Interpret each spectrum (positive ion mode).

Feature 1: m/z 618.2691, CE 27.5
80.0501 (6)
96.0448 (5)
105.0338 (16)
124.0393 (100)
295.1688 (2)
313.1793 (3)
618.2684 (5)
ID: [M+H]+ of C35H39NO9; a weak lead is CC(=O)OC1CC2(COC(=O)C2)OC2(C)C(OC(=O)c3ccccc3)C(OC(=O)c3cccnc3)C3(C)C(C)=CCCC3C12C or something close to it. (p = 0.51).
Assigned peaks: 618.2684: C35H40NO9+ precursor | 124.0393: C6H6NO2+ | 105.0338: C7H5O+ | 96.0448: C5H6NO+ | 80.0501: C5H6N+
Candidates for C35H39NO9 [M+H]+, with the chance of each: CC(=O)OC1CC2(COC(=O)C2)OC2(C)C(OC(=O)c3ccccc3)C(OC(=O)c3cccnc3)C3(C)C(C)=CCCC3C12C 0.15 | Barbatellarines B, CC(=O)OC(CC1=CC(=O)OC1)C1(C)C2CCC=C(C)C2(C)C(OC(=O)c2cccnc2)C(OC(=O)c2ccccc2)C1(C)O 0.05 | CC(=O)OC1C(OC(=O)c2ccccc2)C2(C)C(C)=CCC(OC(=O)c3cccnc3)C2C2(C)CCC3(COC(=O)C3)OC12C (in silico) 0.03 | something else 0.77

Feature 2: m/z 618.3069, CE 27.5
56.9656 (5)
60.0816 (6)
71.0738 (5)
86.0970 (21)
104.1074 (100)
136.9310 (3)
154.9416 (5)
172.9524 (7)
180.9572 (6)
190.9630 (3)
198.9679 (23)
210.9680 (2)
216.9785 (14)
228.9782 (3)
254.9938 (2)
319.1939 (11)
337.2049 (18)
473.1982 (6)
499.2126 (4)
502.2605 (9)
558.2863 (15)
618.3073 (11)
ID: Losses from the precursor: C2H4O2 to 558.2863. Small ions: 104.1074 C5H14NO+, 86.0970 C5H12N+.

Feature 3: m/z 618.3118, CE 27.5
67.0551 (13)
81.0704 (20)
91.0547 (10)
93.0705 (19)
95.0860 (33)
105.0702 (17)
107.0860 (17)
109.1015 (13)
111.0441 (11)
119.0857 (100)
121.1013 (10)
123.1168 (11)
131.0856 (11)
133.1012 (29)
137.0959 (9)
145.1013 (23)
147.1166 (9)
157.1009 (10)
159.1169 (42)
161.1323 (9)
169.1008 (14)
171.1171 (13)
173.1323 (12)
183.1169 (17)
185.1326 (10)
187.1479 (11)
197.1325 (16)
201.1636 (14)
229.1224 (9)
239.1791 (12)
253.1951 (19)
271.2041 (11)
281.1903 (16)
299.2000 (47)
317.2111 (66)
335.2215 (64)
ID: Best ion formula, uncertain: C29H48NO13+. (p = 0.81).
Assigned peaks: 335.2215: C20H31O4+ | 317.2111: C20H29O3+ | 299.2000: C20H27O2+ | 281.1903: C20H25O+ | 253.1951: C19H25+ | 239.1791: C18H23+ | 229.1224: C15H17O2+ | 201.1636: C15H21+ | 197.1325: C15H17+ | 187.1479: C14H19+ | 185.1326: C14H17+ | 183.1169: C14H15+ | 173.1323: C13H17+ | 171.1171: C13H15+ | 169.1008: C13H13+ | 161.1323: C12H17+ | 159.1169: C12H15+ | 157.1009: C12H13+ | 147.1166: C11H15+ | 145.1013: C11H13+ | 137.0959: C9H13O+ | 133.1012: C10H13+ | 131.0856: C10H11+ | 123.1168: C9H15+ | 121.1013: C9H13+ | 119.0857: C9H11+ | 111.0441: C6H7O2+ | 109.1015: C8H13+ | 107.0860: C8H11+ | 105.0702: C8H9+ | 95.0860: C7H11+ | 93.0705: C7H9+ | 91.0547: C7H7+ | 81.0704: C6H9+ | 67.0551: C5H7+

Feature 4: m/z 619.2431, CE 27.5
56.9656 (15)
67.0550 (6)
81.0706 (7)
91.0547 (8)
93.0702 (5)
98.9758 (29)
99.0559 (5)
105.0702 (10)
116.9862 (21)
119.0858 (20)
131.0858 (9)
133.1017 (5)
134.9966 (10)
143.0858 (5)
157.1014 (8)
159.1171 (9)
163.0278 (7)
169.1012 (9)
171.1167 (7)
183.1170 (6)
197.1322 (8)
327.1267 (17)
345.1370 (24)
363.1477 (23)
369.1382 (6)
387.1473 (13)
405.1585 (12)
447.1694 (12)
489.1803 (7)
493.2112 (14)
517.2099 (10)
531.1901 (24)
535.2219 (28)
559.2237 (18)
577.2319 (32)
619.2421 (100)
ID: Losses from the precursor: C2H2O to 577.2319, C2H4O2 to 559.2237. Small ions: 171.1167 C13H15+, 169.1012 C13H13+, 159.1171 C12H15+, 157.1014 C12H13+, 143.0858 C11H11+, 133.1017 C10H13+, 131.0858 C10H11+, 119.0858 C9H11+, 105.0702 C8H9+, 99.0559 C4H7N2O+, 93.0702 C7H9+, 91.0547 C7H7+, 81.0706 C6H9+.

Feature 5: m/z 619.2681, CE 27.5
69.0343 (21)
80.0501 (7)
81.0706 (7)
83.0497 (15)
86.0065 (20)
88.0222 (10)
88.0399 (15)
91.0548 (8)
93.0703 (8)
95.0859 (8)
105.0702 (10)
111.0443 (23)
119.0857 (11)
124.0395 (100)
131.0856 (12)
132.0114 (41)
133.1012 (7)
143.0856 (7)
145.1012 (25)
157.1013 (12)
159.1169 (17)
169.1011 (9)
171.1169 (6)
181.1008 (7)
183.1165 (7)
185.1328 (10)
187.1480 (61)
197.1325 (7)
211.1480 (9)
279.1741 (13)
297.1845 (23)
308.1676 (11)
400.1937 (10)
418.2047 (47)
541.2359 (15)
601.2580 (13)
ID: Formula candidates: C31H43N2O9S+ (95% of fragment height). Losses from the precursor: H2O to 601.2580. Small ions: 171.1169 C13H15+, 169.1011 C13H13+, 159.1169 C12H15+, 157.1013 C12H13+, 145.1012 C11H13+, 143.0856 C11H11+, 133.1012 C10H13+, 131.0856 C10H11+, 124.0395 C6H6NO2+, 119.0857 C9H11+, 111.0443 C6H7O2+, 105.0702 C8H9+, 95.0859 C7H11+, 93.0703 C7H9+, 91.0548 C7H7+, 88.0399 C3H6NO2+, 83.0497 C5H7O+, 81.0706 C6H9+, 80.0501 C5H6N+.

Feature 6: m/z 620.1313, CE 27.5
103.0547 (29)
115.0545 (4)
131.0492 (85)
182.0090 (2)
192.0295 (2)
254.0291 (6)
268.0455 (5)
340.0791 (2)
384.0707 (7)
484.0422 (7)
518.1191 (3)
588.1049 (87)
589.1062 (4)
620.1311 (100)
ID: Losses from the precursor: CH4O to 588.1049. Small ions: 103.0547 C8H7+.

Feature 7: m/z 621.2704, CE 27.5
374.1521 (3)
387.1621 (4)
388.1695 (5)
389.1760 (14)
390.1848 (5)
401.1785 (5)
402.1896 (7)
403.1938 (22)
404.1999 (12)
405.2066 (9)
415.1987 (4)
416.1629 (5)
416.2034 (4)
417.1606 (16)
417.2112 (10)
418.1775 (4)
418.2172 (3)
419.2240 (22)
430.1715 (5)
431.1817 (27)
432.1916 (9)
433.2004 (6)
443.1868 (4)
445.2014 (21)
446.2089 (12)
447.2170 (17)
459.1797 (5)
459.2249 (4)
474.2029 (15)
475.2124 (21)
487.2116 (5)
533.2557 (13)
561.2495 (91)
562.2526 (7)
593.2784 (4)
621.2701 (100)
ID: Best ion formula, uncertain: C36H37N4O6+. (p = 0.63).
Assigned peaks: 621.2701: C36H37N4O6+ precursor | 593.2784: C35H37N4O5+ | 561.2495: C34H33N4O4+ | 533.2557: C33H33N4O3+ | 487.2116: C30H31O6+ | 474.2029: C27H28N3O5+ | 446.2089: C26H28N3O4+ | 432.1916: C25H26N3O4+ | 419.2240: C28H27N4+ | 418.1775: C24H24N3O4+ | 417.1606: C28H21N2O2+ | 415.1987: C21H27N4O5+ | 403.1938: C29H25NO+• | 390.1848: C28H24NO+ | 388.1695: C28H22NO+

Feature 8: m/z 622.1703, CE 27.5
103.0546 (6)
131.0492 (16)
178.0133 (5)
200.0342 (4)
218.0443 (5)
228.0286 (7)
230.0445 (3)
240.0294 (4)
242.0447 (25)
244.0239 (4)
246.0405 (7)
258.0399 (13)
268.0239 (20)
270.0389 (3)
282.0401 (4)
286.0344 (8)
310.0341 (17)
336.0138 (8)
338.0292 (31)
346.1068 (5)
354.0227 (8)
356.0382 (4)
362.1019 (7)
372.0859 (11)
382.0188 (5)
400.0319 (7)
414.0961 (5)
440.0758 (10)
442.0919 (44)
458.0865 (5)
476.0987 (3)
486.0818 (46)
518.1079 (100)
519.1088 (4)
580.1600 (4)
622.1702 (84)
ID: Formula candidates: C35H28NO10+ (93% of fragment height); C27H32N3O12S+ (100% of fragment height). Small ions: 103.0546 C8H7+.

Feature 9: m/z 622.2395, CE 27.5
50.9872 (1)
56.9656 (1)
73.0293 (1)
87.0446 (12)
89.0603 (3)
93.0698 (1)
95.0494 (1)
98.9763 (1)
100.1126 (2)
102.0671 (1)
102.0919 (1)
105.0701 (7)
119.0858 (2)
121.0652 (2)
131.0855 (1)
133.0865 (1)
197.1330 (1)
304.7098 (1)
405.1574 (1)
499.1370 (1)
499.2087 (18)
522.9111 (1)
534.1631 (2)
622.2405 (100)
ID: Formula candidates: C32H36N3O10+ (87% of fragment height). Small ions: 133.0865 C6H13O3+, 131.0855 C10H11+, 121.0652 C8H9O+, 119.0858 C9H11+, 105.0701 C8H9+, 102.0919 C5H12NO+, 100.1126 C6H14N+, 95.0494 C6H7O+, 89.0603 C4H9O2+, 87.0446 C4H7O2+.

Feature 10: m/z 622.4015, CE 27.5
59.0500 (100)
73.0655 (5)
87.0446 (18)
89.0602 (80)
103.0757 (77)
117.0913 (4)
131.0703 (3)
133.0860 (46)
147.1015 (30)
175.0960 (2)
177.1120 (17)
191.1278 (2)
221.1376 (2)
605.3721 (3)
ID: Tentatively COCCOCCOCCOCCOCCOCCOCCOCCOCCOCCOCCOCCOCCO (C27H56O14, [M+NH4]+). (p = 0.65).
Assigned peaks: 177.1120: C8H17O4+ | 147.1015: C7H15O3+ | 133.0860: C6H13O3+ | 117.0913: C6H13O2+ | 103.0757: C5H11O2+ | 89.0602: C4H9O2+ | 87.0446: C4H7O2+ | 73.0655: C4H9O+ | 59.0500: C3H7O+
Candidates for C27H56O14 [M+NH4]+, with the chance of each: COCCOCCOCCOCCOCCOCCOCCOCCOCCOCCOCCOCCOCCO 0.65 | something else 0.35

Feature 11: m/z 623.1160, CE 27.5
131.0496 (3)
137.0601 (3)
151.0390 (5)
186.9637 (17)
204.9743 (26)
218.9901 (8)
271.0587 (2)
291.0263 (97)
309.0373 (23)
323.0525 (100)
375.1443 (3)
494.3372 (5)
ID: Best ion formula, uncertain: C32H24NaO12+. (p = 0.63).
Assigned peaks: 323.0525: C16H12NaO6+ | 309.0373: C15H10NaO6+ | 291.0263: C15H8NaO5+ | 151.0390: C8H7O3+

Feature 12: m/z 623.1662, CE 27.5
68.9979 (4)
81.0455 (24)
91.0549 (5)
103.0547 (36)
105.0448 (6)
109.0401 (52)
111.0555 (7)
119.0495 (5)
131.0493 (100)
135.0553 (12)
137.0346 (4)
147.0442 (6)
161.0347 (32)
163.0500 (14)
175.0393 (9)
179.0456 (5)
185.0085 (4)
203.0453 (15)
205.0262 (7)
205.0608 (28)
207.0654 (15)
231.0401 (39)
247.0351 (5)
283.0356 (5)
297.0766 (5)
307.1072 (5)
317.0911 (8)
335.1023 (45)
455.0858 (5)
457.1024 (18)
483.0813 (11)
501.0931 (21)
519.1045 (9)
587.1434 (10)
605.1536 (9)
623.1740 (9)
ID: Small ions: 111.0555 C5H7N2O+, 109.0401 C5H5N2O+, 105.0448 C6H5N2+, 103.0547 C8H7+, 91.0549 C7H7+.

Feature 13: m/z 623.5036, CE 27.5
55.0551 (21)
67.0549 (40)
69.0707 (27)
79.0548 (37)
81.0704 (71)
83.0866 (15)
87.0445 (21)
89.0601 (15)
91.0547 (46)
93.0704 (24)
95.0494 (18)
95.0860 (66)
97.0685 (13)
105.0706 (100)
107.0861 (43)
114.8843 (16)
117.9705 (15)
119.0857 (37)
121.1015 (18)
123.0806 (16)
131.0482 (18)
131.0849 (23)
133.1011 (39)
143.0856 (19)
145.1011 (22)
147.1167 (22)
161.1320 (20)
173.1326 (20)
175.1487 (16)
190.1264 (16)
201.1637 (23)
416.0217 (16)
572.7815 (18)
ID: Best ion formula, uncertain: C41H67O4+. (p = 0.63).
Assigned peaks: 201.1637: C15H21+ | 175.1487: C13H19+ | 173.1326: C13H17+ | 161.1320: C12H17+ | 147.1167: C11H15+ | 145.1011: C11H13+ | 143.0856: C11H11+ | 133.1011: C10H13+ | 131.0849: C10H11+ | 123.0806: C8H11O+ | 121.1015: C9H13+ | 119.0857: C9H11+ | 107.0861: C8H11+ | 105.0706: C8H9+ | 95.0860: C7H11+ | 95.0494: C6H7O+ | 93.0704: C7H9+ | 91.0547: C7H7+ | 87.0445: C4H7O2+ | 83.0866: C6H11+ | 81.0704: C6H9+ | 79.0548: C6H7+ | 69.0707: C5H9+ | 67.0549: C5H7+ | 55.0551: C4H7+

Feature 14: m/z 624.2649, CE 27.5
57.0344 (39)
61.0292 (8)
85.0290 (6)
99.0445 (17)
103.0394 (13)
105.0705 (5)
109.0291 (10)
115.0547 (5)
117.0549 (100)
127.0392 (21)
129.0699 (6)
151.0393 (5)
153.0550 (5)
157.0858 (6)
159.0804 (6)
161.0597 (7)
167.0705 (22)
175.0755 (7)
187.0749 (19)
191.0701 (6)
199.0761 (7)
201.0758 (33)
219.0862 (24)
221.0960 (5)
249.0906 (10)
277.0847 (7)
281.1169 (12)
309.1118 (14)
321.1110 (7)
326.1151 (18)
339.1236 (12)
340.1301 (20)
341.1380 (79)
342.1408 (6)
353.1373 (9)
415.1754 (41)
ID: Best ion formula, uncertain: C30H42NO13+. (p = 0.84).
Assigned peaks: 415.1754: C23H27O7+ | 341.1380: C20H21O5+ | 340.1301: C20H20O5+• | 339.1236: C20H19O5+ | 326.1151: C19H18O5+• | 309.1118: C19H17O4+ | 281.1169: C18H17O3+ | 249.0906: C17H13O2+ | 221.0960: C16H13O+ | 219.0862: C9H15O6+ | 201.0758: C9H13O5+ | 199.0761: C13H11O2+ | 191.0701: C11H11O3+ | 187.0749: C12H11O2+ | 175.0755: C11H11O2+ | 167.0705: C9H11O3+ | 161.0597: C10H9O2+ | 159.0804: C11H11O+ | 157.0858: C8H13O3+ | 153.0550: C8H9O3+ | 151.0393: C8H7O3+ | 129.0699: C10H9+ | 127.0392: C6H7O3+ | 117.0549: C5H9O3+ | 115.0547: C9H7+ | 109.0291: C6H5O2+ | 105.0705: C8H9+ | 103.0394: C4H7O3+ | 99.0445: C5H7O2+ | 85.0290: C4H5O2+ | 61.0292: C2H5O2+ | 57.0344: C3H5O+

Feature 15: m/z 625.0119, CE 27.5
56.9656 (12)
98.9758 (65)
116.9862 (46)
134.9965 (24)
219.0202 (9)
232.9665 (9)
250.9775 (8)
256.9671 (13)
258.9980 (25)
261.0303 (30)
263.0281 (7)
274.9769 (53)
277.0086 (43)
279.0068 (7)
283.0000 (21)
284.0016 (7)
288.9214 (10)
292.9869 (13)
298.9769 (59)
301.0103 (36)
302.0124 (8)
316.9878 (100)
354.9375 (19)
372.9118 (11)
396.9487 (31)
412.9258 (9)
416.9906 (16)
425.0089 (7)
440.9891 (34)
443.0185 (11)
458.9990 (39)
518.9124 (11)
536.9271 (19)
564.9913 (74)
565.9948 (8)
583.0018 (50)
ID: Losses from the precursor: C2H2O to 583.0018, C2H4O2 to 564.9913.

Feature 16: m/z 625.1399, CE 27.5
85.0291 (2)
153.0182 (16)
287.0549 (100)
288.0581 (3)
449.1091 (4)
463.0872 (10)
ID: [M+H]+ of C27H28O17; a weak lead is Luteolin 7-glucuronide-3'-glucoside, O=C(O)C1OC(Oc2cc(O)c3c(=O)cc(-c4ccc(O)c(OC5OC(CO)C(O)C(O)C5O)c4)oc3c2)C(O)C(O)C1O or something close to it. (p = 0.53).
Assigned peaks: 463.0872: C21H19O12+ | 449.1091: C21H21O11+ | 287.0549: C15H11O6+ | 153.0182: C7H5O4+
Candidates for C27H28O17 [M+H]+, with the chance of each: Luteolin 7-glucuronide-3'-glucoside, O=C(O)C1OC(Oc2cc(O)c3c(=O)cc(-c4ccc(O)c(OC5OC(CO)C(O)C(O)C5O)c4)oc3c2)C(O)C(O)C1O 0.09 | Luteolin 4'-glucoside 7-galacturonide, O=C(O)C1OC(Oc2cc(O)c3c(=O)cc(-c4ccc(OC5OC(CO)C(O)C(O)C5O)c(O)c4)oc3c2)C(O)C(O)C1O 0.07 | something else 0.84

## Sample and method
Species named by the depositors: Scutellaria barbata
Mass spectrometer: Q Exactive
Data set: Reference metabolome of Scutellaria barbata, several tissues, redundant spectra removed
